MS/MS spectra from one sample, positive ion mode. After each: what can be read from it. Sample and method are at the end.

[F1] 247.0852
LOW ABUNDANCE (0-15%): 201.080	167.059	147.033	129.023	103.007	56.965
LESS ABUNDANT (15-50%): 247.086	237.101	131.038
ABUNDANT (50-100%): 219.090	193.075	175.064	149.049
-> Likely calcium adduct ion: CaC9H19O5+. (p = 0.96). Observed at 4.0 min.

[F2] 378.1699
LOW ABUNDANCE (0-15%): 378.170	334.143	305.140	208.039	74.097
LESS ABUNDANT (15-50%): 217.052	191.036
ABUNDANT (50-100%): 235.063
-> Likely iron adduct ion: FeC16H34O6+. (p = 0.83). Observed at 4.0 min.

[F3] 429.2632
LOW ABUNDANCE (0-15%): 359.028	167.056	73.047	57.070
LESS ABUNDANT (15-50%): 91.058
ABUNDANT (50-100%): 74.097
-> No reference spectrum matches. No formula scored well. Low-mass fragments fit 74.097 C4H12N+, 57.070 C4H9+. Observed at 4.1 min.

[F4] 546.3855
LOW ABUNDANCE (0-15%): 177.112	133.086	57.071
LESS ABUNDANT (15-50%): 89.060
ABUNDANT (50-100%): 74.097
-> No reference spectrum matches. No formula scored well. Low-mass fragments fit 133.086 C6H13O3+, 89.060 C4H9O2+, 74.097 C4H12N+. Observed at 4.1 min.

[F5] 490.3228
LOW ABUNDANCE (0-15%): 87.044 [C4H7O2+]	74.097	58.066
LESS ABUNDANT (15-50%): 177.112 [C8H17O4+]
ABUNDANT (50-100%): 133.086 [C6H13O3+]	89.060 [C4H9O2+]
-> Tentative composition C21H48NO11+. (p = 0.69). Observed at 4.1 min.
Structure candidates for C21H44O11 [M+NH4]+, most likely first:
- COCCOCCOCCOCCOCCOCCOCCOCCOCCOCCO, p=0.15
- other, p=0.85

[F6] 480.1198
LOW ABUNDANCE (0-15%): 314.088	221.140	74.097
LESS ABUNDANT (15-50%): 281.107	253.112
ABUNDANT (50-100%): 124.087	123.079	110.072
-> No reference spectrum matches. Ranked ion formulas (unconfirmed): C22H23N3NaO6S+ (score 0.12, explains 90%). Low-mass fragments fit 124.087 C6H10N3+, 110.072 C5H8N3+, 74.097 C4H12N+. Observed at 4.1 min.

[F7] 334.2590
LOW ABUNDANCE (0-15%): 334.260 [C17H36NO5+ precursor]	316.190	220.992	150.926	126.911	113.060 [C6H9O2+]	103.076 [C5H11O2+]	103.040 [C4H7O3+]	89.060	87.045 [C4H7O2+]	85.065 [C5H9O+]	67.055 [C5H7+]	57.071 [C4H9+]
LESS ABUNDANT (15-50%): 187.097
ABUNDANT (50-100%): 74.097 [C4H12N+]
-> Tentative composition C17H36NO5+. (p = 0.64). Observed at 4.1 min.

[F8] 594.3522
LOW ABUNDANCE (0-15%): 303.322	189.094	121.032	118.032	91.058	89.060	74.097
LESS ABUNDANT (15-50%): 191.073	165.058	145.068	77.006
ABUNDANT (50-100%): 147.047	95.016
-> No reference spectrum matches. No formula scored well. Low-mass fragments fit 89.060 C4H9O2+, 74.097 C4H12N+. Observed at 4.2 min.

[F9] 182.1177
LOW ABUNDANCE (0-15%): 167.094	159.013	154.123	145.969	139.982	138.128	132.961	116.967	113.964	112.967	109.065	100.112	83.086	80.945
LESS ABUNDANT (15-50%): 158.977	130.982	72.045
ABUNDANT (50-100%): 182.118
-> Tentative composition C10H16NO2+. This ion alone may not settle the call. Observed at 4.2 min.

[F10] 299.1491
LOW ABUNDANCE (0-15%): 299.146	234.978	197.945	161.095	131.070 [C6H11O3+]	119.086 [C9H11+]	95.050 [C6H7O+]	88.022	57.070 [C4H9+]	57.034 [C3H5O+]
LESS ABUNDANT (15-50%): 113.060 [C6H9O2+]	85.065 [C5H9O+]
ABUNDANT (50-100%): 67.055 [C5H7+]
-> Tentative composition C15H23O6+. (p = 0.70). Observed at 4.2 min.

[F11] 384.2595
LOW ABUNDANCE (0-15%): 177.112 [C8H17O4+]	173.117 [C9H17O3+]	73.065 [C4H9O+]
LESS ABUNDANT (15-50%): 133.086 [C6H13O3+]	129.091 [C7H13O2+]	87.045 [C4H7O2+]	85.065 [C5H9O+]
ABUNDANT (50-100%): 89.060 [C4H9O2+]
-> Tentatively C=CCOCCOCCOCCOCCOCCOCCOCCO (C17H34O8, [M+NH4]+). Class: Organooxygen compounds. (p = 0.63). Observed at 4.2 min.
Structure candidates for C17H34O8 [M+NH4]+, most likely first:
- C=CCOCCOCCOCCOCCOCCOCCOCCO, p=0.63
- C=C(C)OCCOCCOCCOCCOCCOCCOCCO, p=0.07
- other, p=0.30

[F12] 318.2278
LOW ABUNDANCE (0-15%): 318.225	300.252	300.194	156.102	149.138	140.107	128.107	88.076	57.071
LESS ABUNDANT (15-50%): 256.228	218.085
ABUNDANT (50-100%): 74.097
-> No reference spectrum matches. Ranked ion formulas (unconfirmed): C16H32NO5+ (score 0.54, explains 54%). If right, neutral C16H31NO5, [M+H]+. If C16H32NO5+: assigned ions: 256.228 C15H30NO2+, 156.102 C8H14NO2+, 140.107 C8H14NO+, 128.107 C7H14NO+, 88.076 C4H10NO+, 74.097 C4H12N+, 57.071 C4H9+. Observed at 4.2 min.

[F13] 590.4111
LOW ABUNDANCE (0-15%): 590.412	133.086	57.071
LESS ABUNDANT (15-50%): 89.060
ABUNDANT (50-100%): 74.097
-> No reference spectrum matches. No formula scored well. Low-mass fragments fit 133.086 C6H13O3+, 89.060 C4H9O2+, 74.097 C4H12N+. Observed at 4.3 min.

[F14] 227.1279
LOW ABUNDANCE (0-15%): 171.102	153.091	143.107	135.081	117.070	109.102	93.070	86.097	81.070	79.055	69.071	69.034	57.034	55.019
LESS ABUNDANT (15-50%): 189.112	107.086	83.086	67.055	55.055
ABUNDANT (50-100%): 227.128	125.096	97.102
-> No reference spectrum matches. No formula scored well. Neutral losses: C6H10O4 to 81.070. Low-mass fragments fit 135.081 C9H11O+, 125.096 C8H13O+, 109.102 C8H13+, 107.086 C8H11+, 97.102 C7H13+, 93.070 C7H9+, 86.097 C5H12N+, 83.086 C6H11+, 81.070 C6H9+, 79.055 C6H7+, 69.071 C5H9+, 69.034 C4H5O+, 67.055 C5H7+. Observed at 4.3 min.

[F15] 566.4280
LOW ABUNDANCE (0-15%): 453.345 [C24H45N4O4+]	341.242	340.258 [C13H34N5O5+]	339.276 [C18H35N4O2+]	303.342	227.176 [C12H23N2O2+]	209.186	113.108 [C6H13N2+]	74.097 [C4H12N+]	62.935
LESS ABUNDANT (15-50%): 435.334 [C24H43N4O3+]	322.249 [C18H32N3O2+]	228.160 [C12H22NO3+]	226.192 [C12H24N3O+]	217.038 [C11H7NO4+•]	96.081 [C6H10N+]
ABUNDANT (50-100%): 566.428 [C30H56N5O5+ precursor]	548.419 [C30H54N5O4+ (loss of H2O)]	209.165 [C12H21N2O+]	114.092 [C6H12NO+]
-> Tentatively O=C1CCCCCNC(=O)CCCCCNC(=O)CCCCCNC(=O)CCCCCNC(=O)CCCCCN1 (C30H55N5O5, [M+H]+). (p = 0.58). Observed at 4.3 min.
Structure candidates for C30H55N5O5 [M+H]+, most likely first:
- O=C1CCCCCNC(=O)CCCCCNC(=O)CCCCCNC(=O)CCCCCNC(=O)CCCCCN1, p=0.58
- other, p=0.42

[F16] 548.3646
LOW ABUNDANCE (0-15%): 457.496	177.112	114.092	96.045	87.045 [C4H7O2+]	74.097	59.050 [C3H7O+]
LESS ABUNDANT (15-50%): 218.940	133.086 [C6H13O3+]
ABUNDANT (50-100%): 89.060 [C4H9O2+]
-> C24H54NO12+; most likely C24H50O12 as [M+NH4]+. No structure assigned. Class: Organooxygen compounds. (p = 0.90). Observed at 4.3 min.
Structure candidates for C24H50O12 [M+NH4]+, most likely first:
- CCOCCOCCOCCOCCOCCOCCOCCOCCOCCOCCOCCO (in silico), p=0.13
- other, p=0.87

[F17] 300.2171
LOW ABUNDANCE (0-15%): 85.065 [C5H9O+]	72.045 [C3H6NO+]	71.050 [C4H7O+]	68.058	57.071 [C4H9+]
LESS ABUNDANT (15-50%): 174.113 [C8H16NO3+]	127.112 [C8H15O+]	109.101 [C8H13+]	74.097 [C4H12N+]	67.055 [C5H7+]	57.034 [C3H5O+]
ABUNDANT (50-100%): 156.102 [C8H14NO2+]	128.107 [C7H14NO+]
-> C16H30NO4+; most likely C16H29NO4 as [M+H]+. No structure assigned. (p = 0.87). Observed at 4.4 min.

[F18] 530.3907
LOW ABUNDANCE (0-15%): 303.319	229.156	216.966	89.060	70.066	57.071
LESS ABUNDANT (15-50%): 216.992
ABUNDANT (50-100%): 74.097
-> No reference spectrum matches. No formula scored well. Low-mass fragments fit 89.060 C4H9O2+, 74.097 C4H12N+, 70.066 C4H8N+. Observed at 4.4 min.

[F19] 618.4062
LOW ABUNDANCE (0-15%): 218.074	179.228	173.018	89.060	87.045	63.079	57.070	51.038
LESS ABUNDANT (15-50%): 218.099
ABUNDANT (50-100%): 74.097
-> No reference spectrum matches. No formula scored well. Low-mass fragments fit 89.060 C4H9O2+, 87.045 C4H7O2+, 74.097 C4H12N+, 57.070 C4H9+. Observed at 4.4 min.

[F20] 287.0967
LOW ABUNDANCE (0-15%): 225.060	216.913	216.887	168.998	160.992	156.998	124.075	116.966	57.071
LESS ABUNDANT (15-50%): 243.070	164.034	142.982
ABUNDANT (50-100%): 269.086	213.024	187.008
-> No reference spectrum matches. Ranked ion formulas (unconfirmed): C15H21Cl2O+ (score 0.20, explains 43%). Neutral losses: H2O to 269.086. Observed at 4.4 min.

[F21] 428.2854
LOW ABUNDANCE (0-15%): 177.112 [C8H17O4+]	173.117 [C9H17O3+]	117.091 [C6H13O2+]	73.065 [C4H9O+]
LESS ABUNDANT (15-50%): 133.086 [C6H13O3+]	129.091 [C7H13O2+]	85.065 [C5H9O+]
ABUNDANT (50-100%): 89.060 [C4H9O2+]	87.045 [C4H7O2+]
-> Tentatively C=CCOCCOCCOCCOCCOCCOCCOCCOCCO (C19H38O9, [M+NH4]+). Class: Organooxygen compounds. (p = 0.62). Observed at 4.5 min.
Structure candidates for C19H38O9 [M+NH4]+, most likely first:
- C=CCOCCOCCOCCOCCOCCOCCOCCOCCO, p=0.62
- C=C(C)OCCOCCOCCOCCOCCOCCOCCOCCO, p=0.05
- other, p=0.33

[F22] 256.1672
LOW ABUNDANCE (0-15%): 98.985	57.071 [C4H9+]
ABUNDANT (50-100%): 74.097 [C4H12N+]
-> Tentative composition C17H22NO+. (p = 0.67). Observed at 4.5 min.

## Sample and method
MS platform: Q Exactive HF
Preparation in this study: Culture supernatant extracted by solid phase extraction (PPL); untargeted LC-MS/MS on Q Exactive HF.
Study design: Exo-metabolomics of culture supernatant from iron oxidizing bacteria, compared with medium blanks. Supernatants were solid phase extracted and analysed by untargeted LC-MS/MS.
Sample: run type: medium control; extract: solid phase extraction (PPL)
Project: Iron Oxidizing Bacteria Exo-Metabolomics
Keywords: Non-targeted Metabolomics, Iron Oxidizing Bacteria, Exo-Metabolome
